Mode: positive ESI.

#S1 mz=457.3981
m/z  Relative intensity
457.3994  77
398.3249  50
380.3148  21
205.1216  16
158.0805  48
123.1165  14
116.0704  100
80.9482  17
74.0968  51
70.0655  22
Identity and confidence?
Losses from the precursor: C3H9N to 398.3249. Small ions: 116.0704 C5H10NO2+, 74.0968 C4H12N+, 70.0655 C4H8N+. Formula candidates: C26H53N2O4+ (81% of fragment height). RT 393 s.

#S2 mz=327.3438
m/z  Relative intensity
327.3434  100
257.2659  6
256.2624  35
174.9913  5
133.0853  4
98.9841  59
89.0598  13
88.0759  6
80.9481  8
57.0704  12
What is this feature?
Small ions: 89.0598 C4H9O2+, 88.0759 C4H10NO+, 57.0704 C4H9+. RT 394 s.

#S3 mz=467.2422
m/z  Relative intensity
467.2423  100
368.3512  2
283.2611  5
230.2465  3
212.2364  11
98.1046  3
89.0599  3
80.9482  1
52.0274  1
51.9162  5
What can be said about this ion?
Small ions: 89.0599 C4H9O2+. RT 402 s.

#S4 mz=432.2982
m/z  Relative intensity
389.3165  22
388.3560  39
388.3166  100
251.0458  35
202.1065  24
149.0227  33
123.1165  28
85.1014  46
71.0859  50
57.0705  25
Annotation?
Small ions: 85.1014 C6H13+, 71.0859 C5H11+, 57.0705 C4H9+. RT 403 s.

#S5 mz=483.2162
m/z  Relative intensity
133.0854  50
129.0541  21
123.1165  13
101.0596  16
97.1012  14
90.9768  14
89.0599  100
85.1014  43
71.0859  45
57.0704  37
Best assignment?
Formula candidates: C19H35N2O12+ (85% of fragment height). If C19H35N2O12+: fragment formulas: 133.0854 C6H13O3+, 129.0541 C6H9O3+, 101.0596 C5H9O2+, 97.1012 C7H13+, 89.0599 C4H9O2+, 85.1014 C6H13+, 71.0859 C5H11+, 57.0704 C4H9+. RT 403 s.

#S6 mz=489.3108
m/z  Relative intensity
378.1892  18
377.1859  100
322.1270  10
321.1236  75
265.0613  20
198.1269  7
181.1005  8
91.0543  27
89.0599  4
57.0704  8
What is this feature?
C29H46O4P+; most likely C29H45O4P as [M+H]+. No structure assigned. Likely class: Organic phosphoric acids and derivatives. This scan alone may not settle the call. Estimated probability 0.89. RT 392 s.
Possible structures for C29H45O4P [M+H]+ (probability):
30% bis(2,4-ditert-butylphenyl) methyl phosphate, COP(=O)(Oc1ccc(C(C)(C)C)cc1C(C)(C)C)Oc1ccc(C(C)(C)C)cc1C(C)(C)C
7% Cc1cc(C(C)(C)C)c(OP(=O)(O)Oc2ccc(C(C)(C)C)cc2C(C)(C)C)c(C(C)(C)C)c1 (in silico)
63% other
Peak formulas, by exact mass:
m/z 57.0704 C4H9+
m/z 91.0543 C7H7+
m/z 181.1005 C14H13+
m/z 265.0613 C13H14O4P+
m/z 321.1236 C17H22O4P+
m/z 377.1859 C21H30O4P+

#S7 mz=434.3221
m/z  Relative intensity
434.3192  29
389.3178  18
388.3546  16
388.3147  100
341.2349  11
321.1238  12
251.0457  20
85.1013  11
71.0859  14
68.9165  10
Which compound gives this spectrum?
Small ions: 85.1013 C6H13+, 71.0859 C5H11+. RT 390 s.

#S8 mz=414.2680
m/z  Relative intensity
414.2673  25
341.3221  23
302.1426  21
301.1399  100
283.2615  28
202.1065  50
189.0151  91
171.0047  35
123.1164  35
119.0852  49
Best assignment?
Small ions: 119.0852 C9H11+. RT 402 s.

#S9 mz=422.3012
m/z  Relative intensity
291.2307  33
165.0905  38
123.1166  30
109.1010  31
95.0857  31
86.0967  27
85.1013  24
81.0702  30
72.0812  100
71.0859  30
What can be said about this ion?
Tentative composition C23H45KNO3+. This ion alone may not settle the call. Estimated probability 0.83. RT 388 s.
Peak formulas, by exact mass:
m/z 71.0859 C5H11+
m/z 72.0812 C4H10N+
m/z 81.0702 C6H9+
m/z 85.1013 C6H13+
m/z 86.0967 C5H12N+
m/z 95.0857 C7H11+
m/z 109.1010 C8H13+
m/z 165.0905 C10H13O2+

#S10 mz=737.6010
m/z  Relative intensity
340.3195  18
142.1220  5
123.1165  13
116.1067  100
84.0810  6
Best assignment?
Formula candidates: C43H81N2O7+ (91% of fragment height). If C43H81N2O7+: fragment formulas: 340.3195 C21H42NO2+, 142.1220 C8H16NO+, 116.1067 C6H14NO+, 84.0810 C5H10N+. RT 396 s.

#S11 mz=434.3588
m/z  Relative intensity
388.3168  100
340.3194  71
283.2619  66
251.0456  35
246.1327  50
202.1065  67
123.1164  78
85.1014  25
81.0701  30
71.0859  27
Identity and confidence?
Losses from the precursor: C2H6O to 388.3168. Small ions: 85.1014 C6H13+, 81.0701 C6H9+, 71.0859 C5H11+. RT 398 s.

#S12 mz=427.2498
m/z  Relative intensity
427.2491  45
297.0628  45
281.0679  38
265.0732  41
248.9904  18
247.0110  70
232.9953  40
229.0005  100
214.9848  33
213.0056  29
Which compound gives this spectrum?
Not annotated. RT 403 s.

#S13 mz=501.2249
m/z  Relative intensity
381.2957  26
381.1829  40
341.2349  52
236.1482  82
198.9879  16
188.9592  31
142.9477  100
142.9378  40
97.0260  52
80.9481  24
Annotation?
Unassigned. RT 388 s.

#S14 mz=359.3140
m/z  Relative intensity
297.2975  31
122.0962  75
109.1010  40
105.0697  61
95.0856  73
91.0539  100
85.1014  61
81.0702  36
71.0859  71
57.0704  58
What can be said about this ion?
Probably MG 18:0, C21H42O4, as [M+H]+. Estimated probability 0.83. RT 389 s.
Peak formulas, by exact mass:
m/z 57.0704 C4H9+
m/z 71.0859 C5H11+
m/z 81.0702 C6H9+
m/z 85.1014 C6H13+
m/z 91.0539 C7H7+
m/z 95.0856 C7H11+
m/z 105.0697 C8H9+
m/z 109.1010 C8H13+

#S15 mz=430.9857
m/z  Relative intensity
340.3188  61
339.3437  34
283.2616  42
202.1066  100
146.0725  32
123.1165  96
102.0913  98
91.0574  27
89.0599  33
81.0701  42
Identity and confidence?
Small ions: 102.0913 C5H12NO+, 89.0599 C4H9O2+, 81.0701 C6H9+. RT 394 s.

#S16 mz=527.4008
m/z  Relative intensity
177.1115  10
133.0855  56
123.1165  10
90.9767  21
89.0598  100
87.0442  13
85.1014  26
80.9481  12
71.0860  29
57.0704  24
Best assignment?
Small ions: 89.0598 C4H9O2+, 87.0442 C4H7O2+, 85.1014 C6H13+, 71.0860 C5H11+, 57.0704 C4H9+. RT 394 s.

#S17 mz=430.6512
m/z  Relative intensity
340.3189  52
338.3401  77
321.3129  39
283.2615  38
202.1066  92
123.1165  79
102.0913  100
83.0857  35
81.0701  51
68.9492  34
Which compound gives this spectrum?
Small ions: 83.0857 C6H11+, 81.0701 C6H9+. RT 393 s.

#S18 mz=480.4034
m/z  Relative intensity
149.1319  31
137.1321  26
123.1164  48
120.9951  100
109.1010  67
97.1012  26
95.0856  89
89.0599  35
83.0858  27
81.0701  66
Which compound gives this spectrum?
Tentative composition C29H54NO4+. This spectrum alone may not be enough to confirm it. Estimated probability 0.53. RT 399 s.
Peak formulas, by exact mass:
m/z 81.0701 C6H9+
m/z 83.0858 C6H11+
m/z 95.0856 C7H11+
m/z 97.1012 C7H13+
m/z 109.1010 C8H13+
m/z 137.1321 C10H17+
m/z 149.1319 C11H17+

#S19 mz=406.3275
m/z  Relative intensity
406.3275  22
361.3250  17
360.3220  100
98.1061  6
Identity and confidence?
Tentative composition C23H45NNaO3+. Estimated probability 0.52. RT 395 s.
Possible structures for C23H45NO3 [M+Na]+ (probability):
26% Serinolamide A, CCCCCCCCCCCCCC=CCCC(=O)N(C)C(CO)COC
74% other
Peak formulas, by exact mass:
m/z 360.3220 C22H43NNaO+
m/z 406.3275 C23H45NNaO3+ (precursor)

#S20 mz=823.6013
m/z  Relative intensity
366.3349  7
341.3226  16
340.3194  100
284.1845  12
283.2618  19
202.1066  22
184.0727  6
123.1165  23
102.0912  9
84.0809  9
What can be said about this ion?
Small ions: 84.0809 C5H10N+. RT 401 s.

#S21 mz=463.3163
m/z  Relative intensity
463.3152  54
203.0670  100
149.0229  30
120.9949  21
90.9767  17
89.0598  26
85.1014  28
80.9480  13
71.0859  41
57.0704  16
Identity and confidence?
C29H44NaO3+; most likely C29H44O3 as [M+Na]+. No structure assigned. Estimated probability 0.77. RT 392 s.
Peak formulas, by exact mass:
m/z 57.0704 C4H9+
m/z 71.0859 C5H11+
m/z 85.1014 C6H13+
m/z 149.0229 C8H5O3+
m/z 203.0670 C10H12NaO3+
m/z 463.3152 C29H44NaO3+ (precursor)

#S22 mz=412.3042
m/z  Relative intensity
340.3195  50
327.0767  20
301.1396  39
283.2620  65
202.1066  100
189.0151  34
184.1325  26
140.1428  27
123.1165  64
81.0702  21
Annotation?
Losses from the precursor: C5H7NO3 to 283.2620. Formula candidates: C23H42NO5+ (66% of fragment height). If C23H42NO5+: fragments: 340.3195 C21H42NO2+, 283.2620 C18H35O2+, 202.1066 C9H16NO4+, 184.1325 C10H18NO2+, 140.1428 C9H18N+, 81.0702 C6H9+. RT 401 s.

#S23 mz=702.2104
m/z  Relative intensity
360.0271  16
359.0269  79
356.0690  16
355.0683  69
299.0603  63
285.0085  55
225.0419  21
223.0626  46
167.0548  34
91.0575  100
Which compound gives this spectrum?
Likely siloxane background ion. Estimated probability 0.95. RT 392 s.

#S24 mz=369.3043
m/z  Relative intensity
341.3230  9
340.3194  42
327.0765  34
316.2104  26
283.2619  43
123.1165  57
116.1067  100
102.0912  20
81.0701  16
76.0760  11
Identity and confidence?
Small ions: 81.0701 C6H9+, 76.0760 C3H10NO+. RT 396 s.

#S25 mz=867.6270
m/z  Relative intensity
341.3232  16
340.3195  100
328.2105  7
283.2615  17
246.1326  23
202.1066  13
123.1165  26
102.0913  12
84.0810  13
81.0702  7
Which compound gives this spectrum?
Small ions: 102.0913 C5H12NO+, 84.0810 C5H10N+, 81.0702 C6H9+. RT 400 s.

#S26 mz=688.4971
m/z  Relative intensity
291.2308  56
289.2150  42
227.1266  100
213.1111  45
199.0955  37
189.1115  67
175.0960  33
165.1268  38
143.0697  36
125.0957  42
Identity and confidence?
Tentative composition C37H70NO10+. This spectrum alone may not be enough to confirm it. Estimated probability 0.59. RT 398 s.
Peak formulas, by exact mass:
m/z 125.0957 C8H13O+
m/z 143.0697 C7H11O3+
m/z 165.1268 C11H17O+
m/z 175.0960 C8H15O4+
m/z 189.1115 C9H17O4+
m/z 199.0955 C10H15O4+
m/z 213.1111 C11H17O4+
m/z 227.1266 C12H19O4+
m/z 289.2150 C19H29O2+
m/z 291.2308 C19H31O2+

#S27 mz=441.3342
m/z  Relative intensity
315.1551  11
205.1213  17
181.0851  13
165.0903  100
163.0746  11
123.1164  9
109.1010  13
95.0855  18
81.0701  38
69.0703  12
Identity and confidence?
C29H45O3+; most likely C29H44O3 as [M+H]+. No structure assigned. Likely class: Prenol lipids. Estimated probability 0.79. RT 391 s.
Possible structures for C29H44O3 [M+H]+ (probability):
41% Vatiquinone, CC(C)=CCCC(C)=CCCC(C)=CCCC(C)(O)CCC1=C(C)C(=O)C(C)=C(C)C1=O
13% 13'-hydroxy-alpha-tocotrienol, CC(=CCCC(C)=CCCC(C)=CCCC1(C)CCc2c(C)c(O)c(C)c(C)c2O1)CO
6% CC(C)=CCCC(C)=CCCC(C)=CCCC1(C)CCc2c(CO)c(O)c(C)c(C)c2O1
40% other
Peak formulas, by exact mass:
m/z 69.0703 C5H9+
m/z 81.0701 C6H9+
m/z 95.0855 C7H11+
m/z 109.1010 C8H13+
m/z 163.0746 C10H11O2+
m/z 165.0903 C10H13O2+
m/z 181.0851 C10H13O3+
m/z 205.1213 C13H17O2+

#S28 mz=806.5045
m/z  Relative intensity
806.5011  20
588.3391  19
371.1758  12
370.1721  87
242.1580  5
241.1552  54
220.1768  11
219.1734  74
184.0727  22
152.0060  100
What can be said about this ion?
[M+Na]+ of C48H69N3O6; best candidate, uncertain: Irganox 3114, CC(C)(C)c1cc(Cn2c(=O)n(Cc3cc(C(C)(C)C)c(O)c(C(C)(C)C)c3)c(=O)n(Cc3cc(C(C)(C)C)c(O)c(C(C)(C)C)c3)c2=O)cc(C(C)(C)C)c1O. Likely class: Benzene and substituted derivatives. Estimated probability 0.68. RT 396 s.
Possible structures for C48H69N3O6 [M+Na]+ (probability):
68% Irganox 3114, CC(C)(C)c1cc(Cn2c(=O)n(Cc3cc(C(C)(C)C)c(O)c(C(C)(C)C)c3)c(=O)n(Cc3cc(C(C)(C)C)c(O)c(C(C)(C)C)c3)c2=O)cc(C(C)(C)C)c1O
32% other
Peak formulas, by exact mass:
m/z 152.0060 C3H3N3NaO3+
m/z 184.0727 C10H11NNaO+
m/z 219.1734 C15H23O+
m/z 370.1721 C18H25N3NaO4+
m/z 588.3391 C33H47N3NaO5+
m/z 806.5011 C48H69N3NaO6+ (precursor)

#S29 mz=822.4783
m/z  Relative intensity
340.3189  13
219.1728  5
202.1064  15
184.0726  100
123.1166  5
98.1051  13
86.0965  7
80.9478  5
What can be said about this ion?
Small ions: 86.0965 C5H12N+. RT 394 s.

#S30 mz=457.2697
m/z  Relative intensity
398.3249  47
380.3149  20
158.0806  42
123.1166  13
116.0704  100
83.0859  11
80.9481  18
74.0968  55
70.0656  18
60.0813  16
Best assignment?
Small ions: 116.0704 C5H10NO2+, 83.0859 C6H11+, 74.0968 C4H12N+, 70.0656 C4H8N+, 60.0813 C3H10N+. RT 394 s.

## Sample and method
Organism or sample type: Mus musculus
Instrument: Q Exactive Plus
This injection: treatment: imidacloprid; material: cells; strain: Neuro-2a
Project: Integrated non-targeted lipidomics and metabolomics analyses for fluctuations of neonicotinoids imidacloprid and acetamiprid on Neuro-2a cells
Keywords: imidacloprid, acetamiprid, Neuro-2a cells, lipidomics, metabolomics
